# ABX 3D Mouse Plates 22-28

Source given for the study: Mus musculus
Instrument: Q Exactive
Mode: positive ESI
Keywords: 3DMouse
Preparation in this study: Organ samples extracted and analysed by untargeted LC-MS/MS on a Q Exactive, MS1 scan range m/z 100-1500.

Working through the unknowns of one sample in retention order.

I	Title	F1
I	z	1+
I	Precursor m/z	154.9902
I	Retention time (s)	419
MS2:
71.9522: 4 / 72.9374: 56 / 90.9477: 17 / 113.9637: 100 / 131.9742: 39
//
Reads as inorganic or metal-containing ion. (p = 0.80)

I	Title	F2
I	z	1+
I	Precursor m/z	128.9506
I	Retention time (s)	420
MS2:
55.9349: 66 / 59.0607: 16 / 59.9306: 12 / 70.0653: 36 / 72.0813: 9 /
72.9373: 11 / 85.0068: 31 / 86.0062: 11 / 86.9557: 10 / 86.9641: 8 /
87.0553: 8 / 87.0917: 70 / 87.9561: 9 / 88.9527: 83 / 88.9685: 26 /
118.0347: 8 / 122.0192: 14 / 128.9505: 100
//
Reads as inorganic or metal-containing ion. This scan alone may not settle the call. (p = 0.78)

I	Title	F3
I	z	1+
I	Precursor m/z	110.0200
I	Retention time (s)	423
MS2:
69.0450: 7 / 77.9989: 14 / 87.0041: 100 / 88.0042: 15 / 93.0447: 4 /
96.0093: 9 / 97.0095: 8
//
Likely magnesium adduct ion: MgC2H4N3O+. This scan alone may not settle the call. (p = 0.89)

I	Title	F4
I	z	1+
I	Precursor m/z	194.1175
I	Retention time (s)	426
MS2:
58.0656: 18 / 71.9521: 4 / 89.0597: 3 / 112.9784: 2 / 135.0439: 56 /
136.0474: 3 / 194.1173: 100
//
Likely formula C11H16NO2 ([M]+, ion C11H16NO2+). (p = 0.79).
Fragment ions: m/z 58.0656 C3H8N+ (C8H8O2 lost) | m/z 135.0439 C8H7O2+ (C3H9N lost) | m/z 194.1173 precursor
Possible structures for C11H16NO2 [M]+ (probability): 48% (4-carboxyphenyl)methyl-trimethylazanium, C[N+](C)(C)Cc1ccc(C(=O)O)cc1 | 3% (3-carboxyphenyl)methyl-trimethylazanium, C[N+](C)(C)Cc1cccc(C(=O)O)c1 | 49% not listed

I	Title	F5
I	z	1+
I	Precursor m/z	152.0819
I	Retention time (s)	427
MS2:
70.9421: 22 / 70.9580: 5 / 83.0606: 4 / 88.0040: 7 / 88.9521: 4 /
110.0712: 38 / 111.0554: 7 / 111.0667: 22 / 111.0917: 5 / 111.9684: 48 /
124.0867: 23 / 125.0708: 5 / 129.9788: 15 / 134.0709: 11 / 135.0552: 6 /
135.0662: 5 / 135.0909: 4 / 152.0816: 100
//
Best ion formula, uncertain: C7H10N3O+. The call may need more than this one scan.

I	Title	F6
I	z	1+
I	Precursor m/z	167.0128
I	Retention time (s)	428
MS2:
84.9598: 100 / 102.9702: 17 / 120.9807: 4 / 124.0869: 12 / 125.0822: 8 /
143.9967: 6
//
Reads as inorganic or metal-containing ion. (p = 0.80)

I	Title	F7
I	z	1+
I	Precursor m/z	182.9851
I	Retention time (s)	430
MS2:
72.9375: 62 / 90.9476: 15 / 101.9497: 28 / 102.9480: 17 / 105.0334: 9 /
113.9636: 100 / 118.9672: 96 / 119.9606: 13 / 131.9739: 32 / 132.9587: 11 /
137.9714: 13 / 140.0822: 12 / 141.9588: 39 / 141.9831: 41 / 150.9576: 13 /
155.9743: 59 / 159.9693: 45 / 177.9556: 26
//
Reads as inorganic or metal-containing ion. (p = 0.80)

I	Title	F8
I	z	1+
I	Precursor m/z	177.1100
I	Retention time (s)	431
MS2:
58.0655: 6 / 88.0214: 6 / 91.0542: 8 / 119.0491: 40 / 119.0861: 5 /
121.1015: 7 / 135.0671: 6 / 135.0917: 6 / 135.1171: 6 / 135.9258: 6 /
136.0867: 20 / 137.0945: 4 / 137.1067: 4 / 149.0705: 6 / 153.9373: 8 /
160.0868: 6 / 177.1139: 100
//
Small ions: 58.0655 C3H8N+. No confident formula. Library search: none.

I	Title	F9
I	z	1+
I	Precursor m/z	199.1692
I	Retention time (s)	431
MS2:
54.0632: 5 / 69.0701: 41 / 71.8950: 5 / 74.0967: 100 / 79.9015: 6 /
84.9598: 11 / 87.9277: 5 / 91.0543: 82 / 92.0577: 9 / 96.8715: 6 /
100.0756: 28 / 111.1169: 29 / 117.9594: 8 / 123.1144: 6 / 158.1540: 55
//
Likely formula C12H22O2 ([M+H]+, ion C12H23O2+).

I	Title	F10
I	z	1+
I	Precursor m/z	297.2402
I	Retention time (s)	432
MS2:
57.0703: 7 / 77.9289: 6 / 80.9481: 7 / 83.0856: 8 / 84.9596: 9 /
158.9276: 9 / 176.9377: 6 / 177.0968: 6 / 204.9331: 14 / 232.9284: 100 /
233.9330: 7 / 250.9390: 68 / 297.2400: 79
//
Reads as inorganic or metal-containing ion. (p = 0.80)

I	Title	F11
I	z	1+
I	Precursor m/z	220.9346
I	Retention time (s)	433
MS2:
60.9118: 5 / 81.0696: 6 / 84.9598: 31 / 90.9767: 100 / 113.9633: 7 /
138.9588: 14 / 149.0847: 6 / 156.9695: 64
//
Reads as inorganic or metal-containing ion. (p = 0.80)

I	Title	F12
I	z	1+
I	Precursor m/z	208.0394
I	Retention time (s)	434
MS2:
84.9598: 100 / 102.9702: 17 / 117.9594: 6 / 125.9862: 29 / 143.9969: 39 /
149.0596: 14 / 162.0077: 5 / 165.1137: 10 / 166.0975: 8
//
Likely calcium adduct ion: CaC7H10N3O2+. (p = 0.80)

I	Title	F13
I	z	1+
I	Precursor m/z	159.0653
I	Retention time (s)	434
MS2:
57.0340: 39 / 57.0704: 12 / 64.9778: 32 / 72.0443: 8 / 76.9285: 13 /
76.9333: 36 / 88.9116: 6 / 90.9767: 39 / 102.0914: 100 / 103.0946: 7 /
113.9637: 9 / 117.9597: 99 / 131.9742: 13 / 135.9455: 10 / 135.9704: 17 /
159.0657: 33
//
Reads as inorganic or metal-containing ion. This scan alone may not settle the call. (p = 0.78)

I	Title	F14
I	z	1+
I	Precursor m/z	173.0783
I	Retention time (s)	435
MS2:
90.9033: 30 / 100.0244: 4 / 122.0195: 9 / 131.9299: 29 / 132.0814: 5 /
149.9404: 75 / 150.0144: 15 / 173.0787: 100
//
Best ion formula, uncertain: C6H14NaO4+. Another ion of the same compound would help confirm this. Some main peaks are unassigned, so the spectrum may be mixed.

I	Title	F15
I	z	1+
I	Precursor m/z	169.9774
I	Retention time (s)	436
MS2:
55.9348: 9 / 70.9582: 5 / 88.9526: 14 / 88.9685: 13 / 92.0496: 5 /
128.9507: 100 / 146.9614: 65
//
Reads as inorganic or metal-containing ion. (p = 0.80)

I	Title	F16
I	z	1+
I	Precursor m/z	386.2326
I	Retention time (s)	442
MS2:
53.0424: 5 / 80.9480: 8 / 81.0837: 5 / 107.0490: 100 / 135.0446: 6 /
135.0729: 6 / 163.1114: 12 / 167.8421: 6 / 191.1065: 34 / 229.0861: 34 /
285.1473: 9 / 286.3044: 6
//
Likely formula C23H28O4 ([M+NH4]+, ion C23H32NO4+). Likely class: Benzene and substituted derivatives. (p = 0.89).
Fragment ions: m/z 107.0490 C7H7O+ | m/z 135.0446 C8H7O2+ | m/z 163.1114 C11H15O+ | m/z 191.1065 C12H15O2+ (C11H17NO2 lost) | m/z 229.0861 C14H13O3+ (C9H19NO lost) | m/z 285.1473 C18H21O3+ (C5H11NO lost)
Possible structures for C23H28O4 [M+NH4]+ (probability): 12% CC(C)(C)c1cc(C=O)cc(Cc2cc(C=O)cc(C(C)(C)C)c2O)c1O | 3% CC(C)(C)c1cc(Cc2ccc(OC=O)c(C(C)(C)C)c2)ccc1OC=O (in silico) | 85% not listed

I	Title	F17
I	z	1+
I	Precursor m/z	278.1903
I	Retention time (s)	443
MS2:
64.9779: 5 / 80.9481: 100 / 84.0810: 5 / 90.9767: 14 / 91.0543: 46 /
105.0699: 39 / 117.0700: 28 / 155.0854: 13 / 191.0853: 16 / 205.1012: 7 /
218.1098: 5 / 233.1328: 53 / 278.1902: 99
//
The ion is C20H24N+. Likely class: Dibenzocycloheptenes. (p = 1.00).
Fragment ions: m/z 84.0810 C5H10N+ (C15H14 lost) | m/z 91.0543 C7H7+ (C13H17N lost) | m/z 105.0699 C8H9+ (C12H15N lost) | m/z 117.0700 C9H9+ (C11H15N lost) | m/z 155.0854 C12H11+ (C8H13N lost) | m/z 191.0853 C15H11+ (C5H13N lost) | m/z 205.1012 C16H13+ (C4H11N lost) | m/z 233.1328 C18H17+ (C2H7N lost) | m/z 278.1902 precursor

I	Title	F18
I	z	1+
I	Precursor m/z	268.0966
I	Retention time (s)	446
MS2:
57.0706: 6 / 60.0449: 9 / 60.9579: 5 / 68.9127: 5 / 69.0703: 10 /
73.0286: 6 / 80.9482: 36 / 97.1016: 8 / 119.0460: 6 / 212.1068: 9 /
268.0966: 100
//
Best ion formula, uncertain: C16H14NO3+. The call may need more than this one scan.

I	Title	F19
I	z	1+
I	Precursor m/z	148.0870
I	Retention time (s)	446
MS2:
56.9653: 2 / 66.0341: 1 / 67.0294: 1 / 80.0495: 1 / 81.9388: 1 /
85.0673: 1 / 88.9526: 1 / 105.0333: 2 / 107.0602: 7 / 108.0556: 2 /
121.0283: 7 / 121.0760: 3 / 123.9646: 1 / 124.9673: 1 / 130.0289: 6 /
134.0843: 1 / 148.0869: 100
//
Best ion formula, uncertain: C8H10N3+.

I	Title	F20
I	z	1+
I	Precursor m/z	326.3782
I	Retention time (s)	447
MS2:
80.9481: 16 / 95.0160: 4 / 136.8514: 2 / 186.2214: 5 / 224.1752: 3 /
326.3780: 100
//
Best ion formula, uncertain: C22H48N+.

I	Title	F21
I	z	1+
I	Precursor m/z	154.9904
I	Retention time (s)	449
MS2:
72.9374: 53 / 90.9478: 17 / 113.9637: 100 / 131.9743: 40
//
Reads as inorganic or metal-containing ion. (p = 0.80)

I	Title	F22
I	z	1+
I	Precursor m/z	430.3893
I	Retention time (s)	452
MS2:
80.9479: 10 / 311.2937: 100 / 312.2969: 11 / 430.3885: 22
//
Tentatively bis(2-hydroxyethyl)-methyl-(2-octadecanoyloxyethyl)azanium, CCCCCCCCCCCCCCCCCC(=O)OCC[N+](C)(CCO)CCO or a related isomer (C25H52NO4, [M]+). (p = 0.61).
Fragment ions: m/z 311.2937 C20H39O2+ (C5H13NO2 lost) | m/z 430.3885 precursor
Possible structures (probability): 61% bis(2-hydroxyethyl)-methyl-(2-octadecanoyloxyethyl)azanium, CCCCCCCCCCCCCCCCCC(=O)OCC[N+](C)(CCO)CCO as [M]+ | 4% 2-(2-prop-2-enoxyethoxy)ethyl octadecanoate, C=CCOCCOCCOC(=O)CCCCCCCCCCCCCCCCC as [M+NH4]+ | 3% 2-[2-[2-(methylamino)ethoxy]ethoxy]ethyl octadecanoate, CCCCCCCCCCCCCCCCCC(=O)OCCOCCOCCNC as [M+H]+ | 32% not listed

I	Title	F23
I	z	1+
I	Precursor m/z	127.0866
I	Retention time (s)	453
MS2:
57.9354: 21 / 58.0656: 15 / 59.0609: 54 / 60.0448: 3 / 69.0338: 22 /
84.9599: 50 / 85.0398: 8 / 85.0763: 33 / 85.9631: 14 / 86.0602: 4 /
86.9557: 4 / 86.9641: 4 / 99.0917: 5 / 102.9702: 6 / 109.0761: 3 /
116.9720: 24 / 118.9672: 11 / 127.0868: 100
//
Likely formula C6H10N2O ([M+H]+, ion C6H11N2O+). (p = 0.85).
Fragment ions: m/z 58.0656 C3H8N+ (C3H3NO lost) | m/z 59.0609 C2H7N2+ (C4H4O lost) | m/z 60.0448 C2H6NO+ (C4H5N lost) | m/z 69.0338 C4H5O+ (C2H6N2 lost) | m/z 85.0398 C3H5N2O+ (C3H6 lost) | m/z 85.0763 C4H9N2+ (C2H2O lost) | m/z 86.0602 C4H8NO+ (C2H3N lost) | m/z 99.0917 C5H11N2+ (CO lost) | m/z 109.0761 C6H9N2+ (H2O lost) | m/z 127.0868 precursor
Possible structures for C6H10N2O [M+H]+ (probability): 43% 2,4-dimethyl-4,5-dihydro-1H-pyrimidin-6-one, CC1=NC(C)CC(=O)N1 | 5% 2-methyl-1,4,5,6-tetrahydro-1,3-diazepin-7-one, CC1=NCCCC(=O)N1 | 3% CC=CC(=O)NC(C)=N (in silico) | 49% not listed

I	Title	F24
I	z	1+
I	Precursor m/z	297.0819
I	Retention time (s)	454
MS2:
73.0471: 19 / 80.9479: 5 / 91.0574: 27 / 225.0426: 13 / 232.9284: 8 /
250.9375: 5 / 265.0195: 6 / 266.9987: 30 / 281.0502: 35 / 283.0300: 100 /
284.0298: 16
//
Reads as metal adduct ion. (p = 0.72)

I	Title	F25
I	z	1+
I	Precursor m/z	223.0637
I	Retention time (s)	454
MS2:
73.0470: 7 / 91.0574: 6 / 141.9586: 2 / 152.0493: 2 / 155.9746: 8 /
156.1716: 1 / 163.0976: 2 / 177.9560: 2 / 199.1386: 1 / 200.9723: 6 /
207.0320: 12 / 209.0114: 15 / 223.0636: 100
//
Reads as inorganic or metal-containing ion. This scan alone may not settle the call. (p = 0.78)
